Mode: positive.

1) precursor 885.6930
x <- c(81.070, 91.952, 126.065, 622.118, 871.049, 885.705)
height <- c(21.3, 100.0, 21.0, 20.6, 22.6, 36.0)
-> Ion formula probably C56H94NaO6+. This ion alone may not settle the call. Much of the strong signal is not assigned to this ion. Elutes at 19.1 min. Collision energy 27.5.

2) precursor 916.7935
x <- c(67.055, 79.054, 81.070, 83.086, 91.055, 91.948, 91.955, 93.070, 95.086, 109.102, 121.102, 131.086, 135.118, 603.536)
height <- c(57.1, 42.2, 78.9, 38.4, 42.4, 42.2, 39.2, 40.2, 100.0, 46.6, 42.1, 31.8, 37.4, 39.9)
assignment <- c("C5H7+", "C6H7+", "C6H9+", "C6H11+", "C7H7+", NA, NA, "C7H9+", "C7H11+", "C8H13+", "C9H13+", "C10H11+", "C10H15+", "C39H71O4+")
-> Ion formula probably C57H106NO7+. The spectrum may be mixed. Elutes at 19.1 min. Collision energy 27.5.

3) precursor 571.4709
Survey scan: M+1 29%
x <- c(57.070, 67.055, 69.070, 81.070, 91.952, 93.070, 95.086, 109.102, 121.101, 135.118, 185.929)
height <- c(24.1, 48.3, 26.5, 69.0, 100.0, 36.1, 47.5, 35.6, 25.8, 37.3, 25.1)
assignment <- c("C4H9+", "C5H7+", "C5H9+", "C6H9+", NA, "C7H9+", "C7H11+", "C8H13+", "C9H13+", "C10H15+", NA)
-> Composition C37H63O4+; not identified further. Elutes at 19.1 min. Collision energy 27.5.

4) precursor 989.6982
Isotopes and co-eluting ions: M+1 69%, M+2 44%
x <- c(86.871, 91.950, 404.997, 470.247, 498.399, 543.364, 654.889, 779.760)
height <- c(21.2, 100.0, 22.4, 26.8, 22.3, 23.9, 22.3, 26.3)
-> Ion formula probably C63H98KO6+. This ion alone may not settle the call. Much of the strong signal is not assigned to this ion. Elutes at 19.1 min. Collision energy 27.5.

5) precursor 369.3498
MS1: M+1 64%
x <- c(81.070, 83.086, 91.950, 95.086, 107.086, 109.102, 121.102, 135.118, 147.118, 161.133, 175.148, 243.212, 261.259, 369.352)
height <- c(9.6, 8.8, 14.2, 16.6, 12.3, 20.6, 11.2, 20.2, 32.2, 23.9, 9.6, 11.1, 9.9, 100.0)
assignment <- c("C6H9+", "C6H11+", NA, "C7H11+", "C8H11+", "C8H13+", "C9H13+", "C10H15+", "C11H15+", "C12H17+", "C13H19+", "C18H27+", "C19H33+", "C27H45+ (precursor)")
-> Ion formula probably C27H45+. Elutes at 19.1 min. Collision energy 27.5.

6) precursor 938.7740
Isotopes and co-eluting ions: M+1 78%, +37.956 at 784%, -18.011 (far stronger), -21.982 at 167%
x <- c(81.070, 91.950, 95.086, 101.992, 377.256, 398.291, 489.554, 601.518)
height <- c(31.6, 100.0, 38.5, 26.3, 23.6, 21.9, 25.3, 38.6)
assignment <- c("C6H9+", NA, "C7H11+", NA, "C19H37O7+", NA, NA, NA)
-> Ion formula probably C57H105NNaO7+. This ion alone may not settle the call. Elutes at 19.1 min. Collision energy 27.5.

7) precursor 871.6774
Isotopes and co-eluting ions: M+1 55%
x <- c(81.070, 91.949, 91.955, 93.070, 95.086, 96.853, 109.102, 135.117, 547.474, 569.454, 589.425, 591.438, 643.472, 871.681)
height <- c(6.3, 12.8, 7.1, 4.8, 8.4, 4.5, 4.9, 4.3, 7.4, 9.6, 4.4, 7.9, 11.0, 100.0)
assignment <- c("C6H9+", NA, NA, "C7H9+", "C7H11+", NA, "C8H13+", "C10H15+", NA, NA, NA, NA, "C41H64NaO4+", "C55H92NaO6+ (precursor)")
-> Composition C55H92NaO6+; not identified further. Likely class: Glycerolipids. This ion alone may not settle the call. Elutes at 19.1 min. Collision energy 27.5.

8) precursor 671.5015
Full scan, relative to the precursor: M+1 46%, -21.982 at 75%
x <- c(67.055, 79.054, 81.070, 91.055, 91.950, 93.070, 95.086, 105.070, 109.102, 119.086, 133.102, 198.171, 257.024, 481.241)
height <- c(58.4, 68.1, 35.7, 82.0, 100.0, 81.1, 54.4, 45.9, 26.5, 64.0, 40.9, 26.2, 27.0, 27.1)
assignment <- c("C5H7+", "C6H7+", "C6H9+", "C7H7+", NA, "C7H9+", "C7H11+", "C8H9+", "C8H13+", "C9H11+", "C10H13+", NA, NA, NA)
-> Ion formula probably C45H67O4+. This scan alone may not settle the call. Elutes at 19.2 min. Collision energy 27.5.

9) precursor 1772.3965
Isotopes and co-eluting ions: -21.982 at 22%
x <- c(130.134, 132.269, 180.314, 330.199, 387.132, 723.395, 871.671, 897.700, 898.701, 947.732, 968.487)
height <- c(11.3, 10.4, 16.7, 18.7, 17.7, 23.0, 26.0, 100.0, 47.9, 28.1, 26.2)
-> Composition C114H188NaO12+; not identified further. This ion alone may not settle the call. Much of the strong signal is not assigned to this ion. Elutes at 19.1 min. Collision energy 27.5.

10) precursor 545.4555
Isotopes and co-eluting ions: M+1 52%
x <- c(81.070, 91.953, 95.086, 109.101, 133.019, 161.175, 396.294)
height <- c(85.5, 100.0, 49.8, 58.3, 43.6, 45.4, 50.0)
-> Ion formula probably C33H62NaO4+. This ion alone may not settle the call. Much of the strong signal is not assigned to this ion. Elutes at 19.1 min. Collision energy 27.5.

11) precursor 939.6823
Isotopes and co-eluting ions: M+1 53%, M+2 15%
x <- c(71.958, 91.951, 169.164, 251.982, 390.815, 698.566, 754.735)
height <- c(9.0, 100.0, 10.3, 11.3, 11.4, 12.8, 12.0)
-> Ion formula probably C59H96KO6+. This ion alone may not settle the call. Much of the strong signal is not assigned to this ion. Elutes at 19.1 min. Collision energy 27.5.

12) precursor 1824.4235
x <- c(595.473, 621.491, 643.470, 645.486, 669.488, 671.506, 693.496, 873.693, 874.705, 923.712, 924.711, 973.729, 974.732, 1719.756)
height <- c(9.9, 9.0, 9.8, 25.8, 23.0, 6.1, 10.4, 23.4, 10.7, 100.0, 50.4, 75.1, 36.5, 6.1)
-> Ion formula probably C118H192NaO12+. This ion alone may not settle the call. Much of the strong signal is not assigned to this ion. Elutes at 19.2 min. Collision energy 27.5.

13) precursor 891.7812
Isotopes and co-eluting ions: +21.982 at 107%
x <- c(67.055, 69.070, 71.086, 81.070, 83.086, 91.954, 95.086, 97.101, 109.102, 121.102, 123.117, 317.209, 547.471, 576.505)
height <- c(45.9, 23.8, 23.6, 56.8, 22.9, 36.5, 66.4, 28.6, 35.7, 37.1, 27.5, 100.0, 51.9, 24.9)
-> Ion formula probably C55H104NO7+. The selected precursor is its M+1 isotope peak. Elutes at 19.2 min. Collision energy 27.5.

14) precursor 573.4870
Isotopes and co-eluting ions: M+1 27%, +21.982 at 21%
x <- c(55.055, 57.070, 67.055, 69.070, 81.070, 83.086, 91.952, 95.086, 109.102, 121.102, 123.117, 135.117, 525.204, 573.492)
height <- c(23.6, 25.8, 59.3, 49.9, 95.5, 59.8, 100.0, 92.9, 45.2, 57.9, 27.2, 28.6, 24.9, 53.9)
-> Low-mass fragments fit 135.117 C10H15+, 123.117 C9H15+, 121.102 C9H13+, 109.102 C8H13+, 95.086 C7H11+, 83.086 C6H11+, 81.070 C6H9+, 69.070 C5H9+, 67.055 C5H7+, 57.070 C4H9+, 55.055 C4H7+. Formula: undetermined. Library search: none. Elutes at 19.1 min. Collision energy 27.5.

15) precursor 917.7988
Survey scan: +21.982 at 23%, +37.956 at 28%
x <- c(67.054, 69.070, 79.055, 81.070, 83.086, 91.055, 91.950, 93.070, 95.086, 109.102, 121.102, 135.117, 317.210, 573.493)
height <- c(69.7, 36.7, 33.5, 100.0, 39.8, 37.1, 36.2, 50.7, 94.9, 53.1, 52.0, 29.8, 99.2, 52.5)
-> Ion formula probably C57H106NO7+. Elutes at 19.2 min. Collision energy 27.5.

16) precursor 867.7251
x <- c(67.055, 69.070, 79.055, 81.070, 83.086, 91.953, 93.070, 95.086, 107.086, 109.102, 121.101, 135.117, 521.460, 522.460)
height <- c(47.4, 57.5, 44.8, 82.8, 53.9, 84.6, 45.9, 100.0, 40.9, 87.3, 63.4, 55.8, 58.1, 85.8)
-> Ion formula probably C55H96NO6+. Likely class: Glycerolipids. The selected precursor is its M+1 isotope peak. Elutes at 19.2 min. Collision energy 27.5.

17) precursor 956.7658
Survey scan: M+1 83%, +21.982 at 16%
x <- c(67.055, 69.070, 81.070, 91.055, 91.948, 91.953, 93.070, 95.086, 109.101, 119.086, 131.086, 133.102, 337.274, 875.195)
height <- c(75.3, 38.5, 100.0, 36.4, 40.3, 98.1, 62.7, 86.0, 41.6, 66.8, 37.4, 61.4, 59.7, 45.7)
assignment <- c("C5H7+", "C5H9+", "C6H9+", "C7H7+", NA, NA, "C7H9+", "C7H11+", "C8H13+", "C9H11+", "C10H11+", "C10H13+", "C21H37O3+", NA)
-> Ion formula probably C62H102NO6+. Elutes at 19.2 min. Collision energy 27.5.

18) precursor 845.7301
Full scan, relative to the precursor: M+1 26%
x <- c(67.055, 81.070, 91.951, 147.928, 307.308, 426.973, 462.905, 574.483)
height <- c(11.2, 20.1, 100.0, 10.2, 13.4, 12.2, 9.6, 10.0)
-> Low-mass fragments fit 81.070 C6H9+, 67.055 C5H7+. Formula: undetermined. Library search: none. Elutes at 19.1 min. Collision energy 27.5.

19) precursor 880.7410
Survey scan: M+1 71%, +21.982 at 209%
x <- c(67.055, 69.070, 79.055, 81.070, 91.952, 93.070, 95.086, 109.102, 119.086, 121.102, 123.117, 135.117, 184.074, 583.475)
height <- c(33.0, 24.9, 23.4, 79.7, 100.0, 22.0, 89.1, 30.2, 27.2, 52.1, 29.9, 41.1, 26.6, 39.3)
assignment <- c("C5H7+", "C5H9+", "C6H7+", "C6H9+", NA, "C7H9+", "C7H11+", "C8H13+", "C9H11+", "C9H13+", "C9H15+", "C10H15+", NA, "C38H63O4+")
-> Ion formula probably C56H98NO6+. Elutes at 19.1 min. Collision energy 27.5.

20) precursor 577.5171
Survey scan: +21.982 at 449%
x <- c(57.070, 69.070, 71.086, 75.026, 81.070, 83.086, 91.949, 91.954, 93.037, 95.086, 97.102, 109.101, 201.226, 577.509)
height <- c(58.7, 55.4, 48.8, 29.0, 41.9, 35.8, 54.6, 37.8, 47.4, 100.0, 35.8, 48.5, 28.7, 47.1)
assignment <- c("C4H9+", "C5H9+", "C5H11+", NA, "C6H9+", "C6H11+", NA, NA, NA, "C7H11+", "C7H13+", "C8H13+", NA, NA)
-> Ion formula probably C37H69O4+. Elutes at 19.2 min. Collision energy 27.5.

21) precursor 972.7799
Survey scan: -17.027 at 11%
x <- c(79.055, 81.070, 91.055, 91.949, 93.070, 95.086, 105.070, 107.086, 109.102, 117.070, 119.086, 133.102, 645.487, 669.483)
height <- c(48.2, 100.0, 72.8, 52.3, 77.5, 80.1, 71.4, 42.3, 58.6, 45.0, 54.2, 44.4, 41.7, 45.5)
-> Low-mass fragments fit 133.102 C10H13+, 119.086 C9H11+, 117.070 C9H9+, 109.102 C8H13+, 107.086 C8H11+, 105.070 C8H9+, 95.086 C7H11+, 93.070 C7H9+, 91.055 C7H7+, 81.070 C6H9+, 79.055 C6H7+. Possible markers: 91.055 (benzyl or tropylium). Formula: undetermined. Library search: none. Elutes at 19.2 min. Collision energy 27.5.

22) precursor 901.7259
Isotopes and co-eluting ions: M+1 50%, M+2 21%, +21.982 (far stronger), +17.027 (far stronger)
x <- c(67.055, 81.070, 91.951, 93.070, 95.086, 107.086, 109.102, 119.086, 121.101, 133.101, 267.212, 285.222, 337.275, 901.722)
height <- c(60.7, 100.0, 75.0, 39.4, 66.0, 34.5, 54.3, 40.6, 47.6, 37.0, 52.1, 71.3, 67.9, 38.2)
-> Low-mass fragments fit 133.101 C10H13+, 121.101 C9H13+, 119.086 C9H11+, 109.102 C8H13+, 107.086 C8H11+, 95.086 C7H11+, 93.070 C7H9+, 81.070 C6H9+, 67.055 C5H7+. Formula: undetermined. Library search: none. Elutes at 19.2 min. Collision energy 27.5.

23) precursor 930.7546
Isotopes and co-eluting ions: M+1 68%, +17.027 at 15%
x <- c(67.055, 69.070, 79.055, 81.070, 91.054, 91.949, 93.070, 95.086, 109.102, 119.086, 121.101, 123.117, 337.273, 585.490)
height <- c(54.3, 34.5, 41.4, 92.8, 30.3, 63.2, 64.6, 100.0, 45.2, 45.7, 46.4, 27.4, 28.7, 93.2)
assignment <- c("C5H7+", "C5H9+", "C6H7+", "C6H9+", "C7H7+", NA, "C7H9+", "C7H11+", "C8H13+", "C9H11+", "C9H13+", "C9H15+", "C21H37O3+", "C38H65O4+")
-> Ion formula probably C60H100NO6+. Elutes at 19.1 min. Collision energy 27.5.

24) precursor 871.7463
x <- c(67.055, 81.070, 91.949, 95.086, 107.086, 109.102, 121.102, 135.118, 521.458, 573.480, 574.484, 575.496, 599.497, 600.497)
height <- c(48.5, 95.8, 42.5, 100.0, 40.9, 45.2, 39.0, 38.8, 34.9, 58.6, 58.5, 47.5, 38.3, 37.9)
assignment <- c("C5H7+", "C6H9+", NA, "C7H11+", "C8H11+", "C8H13+", "C9H13+", "C10H15+", NA, NA, "C36H64NO4+", "C32H67N2O6+", "C34H67N2O6+", "C38H66NO4+")
-> Ion formula probably C54H99N2O6+. This ion alone may not settle the call. The spectrum may be mixed. Elutes at 19.2 min. Collision energy 27.5.

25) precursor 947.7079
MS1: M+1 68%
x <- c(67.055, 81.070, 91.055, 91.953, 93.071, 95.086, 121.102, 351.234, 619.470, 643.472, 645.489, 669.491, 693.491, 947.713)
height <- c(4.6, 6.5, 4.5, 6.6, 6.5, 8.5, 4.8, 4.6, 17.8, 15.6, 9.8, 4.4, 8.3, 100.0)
assignment <- c("C5H7+", "C6H9+", "C7H7+", NA, "C7H9+", "C7H11+", "C9H13+", "C24H31O2+", NA, NA, NA, NA, NA, "C61H96NaO6+ (precursor)")
-> Ion formula probably C61H96NaO6+. Elutes at 19.0 min. Collision energy 27.5.

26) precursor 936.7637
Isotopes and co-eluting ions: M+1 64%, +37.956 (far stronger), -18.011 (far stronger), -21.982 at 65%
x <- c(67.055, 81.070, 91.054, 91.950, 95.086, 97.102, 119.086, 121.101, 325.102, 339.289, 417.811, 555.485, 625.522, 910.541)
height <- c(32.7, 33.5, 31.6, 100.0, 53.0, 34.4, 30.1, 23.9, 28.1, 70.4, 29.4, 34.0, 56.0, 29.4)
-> Low-mass fragments fit 121.101 C9H13+, 119.086 C9H11+, 97.102 C7H13+, 95.086 C7H11+, 91.054 C7H7+, 81.070 C6H9+, 67.055 C5H7+. Possible markers: 91.054 (benzyl or tropylium). Formula: undetermined. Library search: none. Elutes at 19.1 min. Collision energy 27.5.

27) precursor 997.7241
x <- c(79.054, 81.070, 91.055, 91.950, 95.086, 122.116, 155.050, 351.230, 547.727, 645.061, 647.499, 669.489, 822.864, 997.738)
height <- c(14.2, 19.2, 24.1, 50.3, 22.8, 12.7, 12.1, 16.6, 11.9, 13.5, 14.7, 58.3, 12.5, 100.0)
assignment <- c("C6H7+", "C6H9+", "C7H7+", NA, "C7H11+", NA, "C11H7O+", "C22H32NaO2+", NA, NA, "C41H68NaO4+", NA, NA, "C65H98NaO6+ (precursor)")
-> Ion formula probably C65H98NaO6+. The spectrum may be mixed. Elutes at 19.1 min. Collision energy 27.5.

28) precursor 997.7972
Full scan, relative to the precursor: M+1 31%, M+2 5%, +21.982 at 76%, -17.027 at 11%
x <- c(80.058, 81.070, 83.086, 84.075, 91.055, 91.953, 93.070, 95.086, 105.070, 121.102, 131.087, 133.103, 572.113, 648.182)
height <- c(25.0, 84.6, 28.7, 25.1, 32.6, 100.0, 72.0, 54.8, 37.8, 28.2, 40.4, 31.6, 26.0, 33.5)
assignment <- c(NA, "C6H9+", "C6H11+", NA, "C7H7+", NA, "C7H9+", "C7H11+", "C8H9+", "C9H13+", "C10H11+", "C10H13+", NA, NA)
-> Ion formula probably C64H105N2O6+. This ion alone may not settle the call. Elutes at 19.2 min. Collision energy 27.5.

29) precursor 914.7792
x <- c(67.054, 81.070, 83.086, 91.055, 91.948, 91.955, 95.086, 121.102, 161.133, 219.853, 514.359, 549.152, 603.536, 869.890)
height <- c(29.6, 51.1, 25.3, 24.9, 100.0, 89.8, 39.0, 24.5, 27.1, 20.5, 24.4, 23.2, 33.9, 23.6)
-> Ion formula probably C57H104NO7+. This spectrum alone may not be enough to confirm it. Much of the strong signal is not assigned to this ion. The spectrum may be mixed. Elutes at 19.1 min. Collision energy 27.5.

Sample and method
Species: Mus musculus
MS platform: Thermo Q Exactive Orbitrap
This injection: medium: control diet; treatment: vehicle; material: blood plasma; chromatography: Reversed phase; Thermo Acclaim C30 (150 x 2.1mm,3um); sample source: Plasma; diet: ctrl
Data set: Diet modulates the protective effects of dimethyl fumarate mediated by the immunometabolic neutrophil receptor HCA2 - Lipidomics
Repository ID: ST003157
